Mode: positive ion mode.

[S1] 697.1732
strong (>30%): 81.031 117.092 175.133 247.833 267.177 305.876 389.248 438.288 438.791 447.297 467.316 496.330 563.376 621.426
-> Unassigned. RT = 637 s

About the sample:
Organism: Homo sapiens
MS platform: maXis
Run details: material: feces
Project: Danone fermentation study
